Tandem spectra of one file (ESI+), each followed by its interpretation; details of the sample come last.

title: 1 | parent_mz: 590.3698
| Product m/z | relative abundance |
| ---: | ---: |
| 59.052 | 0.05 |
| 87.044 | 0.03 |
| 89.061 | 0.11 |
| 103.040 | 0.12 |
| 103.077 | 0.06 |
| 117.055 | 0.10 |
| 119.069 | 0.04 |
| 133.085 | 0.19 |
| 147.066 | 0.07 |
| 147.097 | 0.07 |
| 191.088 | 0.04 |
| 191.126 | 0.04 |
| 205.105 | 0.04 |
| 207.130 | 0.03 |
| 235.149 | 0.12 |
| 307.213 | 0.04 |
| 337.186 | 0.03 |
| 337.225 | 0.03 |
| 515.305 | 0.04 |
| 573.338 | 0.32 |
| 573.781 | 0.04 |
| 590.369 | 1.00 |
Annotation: Low-mass fragments fit 117.055 C5H9O3+, 89.061 C4H9O2+, 87.044 C4H7O2+. Elutes at 3.6 min.

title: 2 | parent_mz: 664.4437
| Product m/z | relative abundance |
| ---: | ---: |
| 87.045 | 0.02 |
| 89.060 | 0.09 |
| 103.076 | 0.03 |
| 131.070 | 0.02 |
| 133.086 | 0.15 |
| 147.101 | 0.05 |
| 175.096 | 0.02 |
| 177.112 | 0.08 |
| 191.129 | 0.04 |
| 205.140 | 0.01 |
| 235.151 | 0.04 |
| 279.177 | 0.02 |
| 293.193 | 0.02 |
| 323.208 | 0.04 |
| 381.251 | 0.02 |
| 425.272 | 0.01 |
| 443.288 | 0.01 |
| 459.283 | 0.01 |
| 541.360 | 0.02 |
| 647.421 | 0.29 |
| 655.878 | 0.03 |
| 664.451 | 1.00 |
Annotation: Mass differences fit NH3 to 647.421. Low-mass fragments fit 89.060 C4H9O2+, 87.045 C4H7O2+. Elutes at 3.6 min.

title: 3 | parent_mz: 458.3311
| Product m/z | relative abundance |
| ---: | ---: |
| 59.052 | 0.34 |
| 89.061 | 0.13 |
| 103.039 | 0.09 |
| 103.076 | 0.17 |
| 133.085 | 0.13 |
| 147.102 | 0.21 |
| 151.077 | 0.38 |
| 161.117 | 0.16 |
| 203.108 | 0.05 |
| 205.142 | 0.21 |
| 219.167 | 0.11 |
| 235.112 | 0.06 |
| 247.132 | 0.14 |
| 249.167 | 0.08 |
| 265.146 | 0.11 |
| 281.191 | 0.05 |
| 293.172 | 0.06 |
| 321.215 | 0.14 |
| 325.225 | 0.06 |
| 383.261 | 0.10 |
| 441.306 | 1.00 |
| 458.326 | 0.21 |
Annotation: Tentative composition C21H48NO9+. The call may need more than this one scan. Elutes at 3.6 min.
Peak formulas, by exact mass: 89.061 C4H9O2+; 103.039 C4H7O3+; 103.076 C5H11O2+; 147.102 C7H15O3+; 151.077 C9H11O2+; 161.117 C8H17O3+; 203.108 C13H15O2+; 325.225 C15H33O7+; 441.306 C21H45O9+ (NH3 lost)

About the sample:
Source: Homo sapiens
MS platform: Q-Tof Premier
Study design: Serum metabolomics of human samples analysed by LC-MS on a Q-Tof Premier.
Sample: material: serum; method: Q-Tof Premier
Title: serum metabolomics
Accession: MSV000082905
